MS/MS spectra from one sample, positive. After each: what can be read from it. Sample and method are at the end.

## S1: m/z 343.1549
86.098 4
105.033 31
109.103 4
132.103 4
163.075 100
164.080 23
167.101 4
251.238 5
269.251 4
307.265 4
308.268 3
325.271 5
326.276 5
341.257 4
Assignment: Tentatively Di(propylene glycol) dibenzoate, CC(COCC(C)OC(=O)c1ccccc1)OC(=O)c1ccccc1 or a related isomer (C20H22O5, [M+H]+). A better scan would help confirm this. (p = 0.69). Eluted at 7.1 min.
Possible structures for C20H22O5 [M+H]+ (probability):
  Di(propylene glycol) dibenzoate, CC(COCC(C)OC(=O)c1ccccc1)OC(=O)c1ccccc1 0.39
  3-(3-benzoyloxypropoxy)propyl benzoate, O=C(OCCCOCCCOC(=O)c1ccccc1)c1ccccc1 0.05
  2-(2-benzoyloxypropoxy)propyl benzoate, CC(COC(=O)c1ccccc1)OCC(C)OC(=O)c1ccccc1 0.05
  none of these 0.51
Fragment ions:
  163.075 C10H11O2+
  105.033 C7H5O+

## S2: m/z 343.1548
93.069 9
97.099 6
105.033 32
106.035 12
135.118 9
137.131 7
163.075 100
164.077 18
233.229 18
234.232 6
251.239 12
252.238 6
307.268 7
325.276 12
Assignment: Likely Di(propylene glycol) dibenzoate, CC(COCC(C)OC(=O)c1ccccc1)OC(=O)c1ccccc1 or a close isomer (C20H22O5, [M+H]+). (p = 0.74). Eluted at 7.2 min.
Possible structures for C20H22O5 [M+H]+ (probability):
  Di(propylene glycol) dibenzoate, CC(COCC(C)OC(=O)c1ccccc1)OC(=O)c1ccccc1 0.43
  2-(2-benzoyloxypropoxy)propyl benzoate, CC(COC(=O)c1ccccc1)OCC(C)OC(=O)c1ccccc1 0.06
  3-(3-benzoyloxypropoxy)propyl benzoate, O=C(OCCCOCCCOC(=O)c1ccccc1)c1ccccc1 0.06
  none of these 0.45
Fragment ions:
  163.075 C10H11O2+
  137.131 C10H17+
  105.033 C7H5O+
  93.069 C7H9+

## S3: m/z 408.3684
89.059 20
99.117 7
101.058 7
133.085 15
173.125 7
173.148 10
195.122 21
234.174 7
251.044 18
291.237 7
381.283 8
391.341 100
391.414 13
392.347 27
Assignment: Likely formula C22H46O5 ([M+NH4]+, ion C22H50NO5+). (p = 0.74). Eluted at 7.5 min.
Possible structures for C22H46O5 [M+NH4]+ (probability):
  2-[2-[2-(2-tetradecoxyethoxy)ethoxy]ethoxy]ethanol, CCCCCCCCCCCCCCOCCOCCOCCOCCO 0.38
  none of these 0.62
Fragment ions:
  391.341 C22H47O5+
  195.122 C8H19O5+
  99.117 C7H15+

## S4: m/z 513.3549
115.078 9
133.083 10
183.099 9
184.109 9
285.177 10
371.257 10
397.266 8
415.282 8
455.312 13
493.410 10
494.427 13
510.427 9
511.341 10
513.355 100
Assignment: Ion formula probably C30H50NaO5+. Eluted at 7.6 min.

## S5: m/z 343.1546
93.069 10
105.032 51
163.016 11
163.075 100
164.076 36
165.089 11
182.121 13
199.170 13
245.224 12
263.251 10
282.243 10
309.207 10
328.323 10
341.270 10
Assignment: Likely Di(propylene glycol) dibenzoate, CC(COCC(C)OC(=O)c1ccccc1)OC(=O)c1ccccc1 or a close isomer (C20H22O5, [M+H]+). Some main peaks are unassigned, so the spectrum may be mixed. Eluted at 8.0 min.

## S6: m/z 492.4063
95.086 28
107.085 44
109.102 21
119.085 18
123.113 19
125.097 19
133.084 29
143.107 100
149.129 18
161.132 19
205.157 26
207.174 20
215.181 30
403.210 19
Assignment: Ion formula probably C30H54NO4+. Eluted at 8.0 min.

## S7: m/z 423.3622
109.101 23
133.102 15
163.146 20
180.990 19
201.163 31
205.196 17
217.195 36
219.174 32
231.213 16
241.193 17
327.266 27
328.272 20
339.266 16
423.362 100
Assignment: Ion formula probably C30H47O+. Eluted at 8.5 min.

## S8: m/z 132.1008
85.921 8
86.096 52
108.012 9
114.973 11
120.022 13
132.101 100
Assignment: Losses from the precursor: CH2O2 to 86.096. Low-mass fragments fit 86.096 C5H12N+. Eluted at 8.7 min.

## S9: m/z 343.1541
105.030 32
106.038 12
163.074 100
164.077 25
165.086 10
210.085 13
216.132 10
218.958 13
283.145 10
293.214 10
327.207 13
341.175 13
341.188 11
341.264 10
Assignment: Likely Di(propylene glycol) dibenzoate, CC(COCC(C)OC(=O)c1ccccc1)OC(=O)c1ccccc1 or a close isomer (C20H22O5, [M+H]+). Eluted at 9.7 min.

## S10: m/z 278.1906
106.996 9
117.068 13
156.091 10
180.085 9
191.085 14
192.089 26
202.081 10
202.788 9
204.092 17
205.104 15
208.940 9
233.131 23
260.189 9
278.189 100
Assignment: The ion is C20H24N+. Eluted at 9.7 min.

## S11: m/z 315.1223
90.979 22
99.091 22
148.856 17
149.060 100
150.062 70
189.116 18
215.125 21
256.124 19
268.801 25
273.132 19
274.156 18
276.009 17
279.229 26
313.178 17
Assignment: Ion formula probably C18H19O5+. A better scan would help confirm this. Some main peaks are unassigned, so the spectrum may be mixed. Eluted at 9.9 min.

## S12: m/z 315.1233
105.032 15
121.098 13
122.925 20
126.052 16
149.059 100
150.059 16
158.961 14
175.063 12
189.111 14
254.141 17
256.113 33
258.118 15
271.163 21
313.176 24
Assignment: Likely formula C18H18O5 ([M+H]+, ion C18H19O5+). Some main peaks are unassigned, so the spectrum may be mixed. Eluted at 10.0 min.

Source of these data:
Species: Homo sapiens
Mass spectrometer: maXis
Preparation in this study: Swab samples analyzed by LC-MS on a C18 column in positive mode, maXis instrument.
Material: skin swab, chest
Method: C18 column, positive mode, maXis
Dataset: Surferbiome London
Keywords: surferbiome, american gut
Accession: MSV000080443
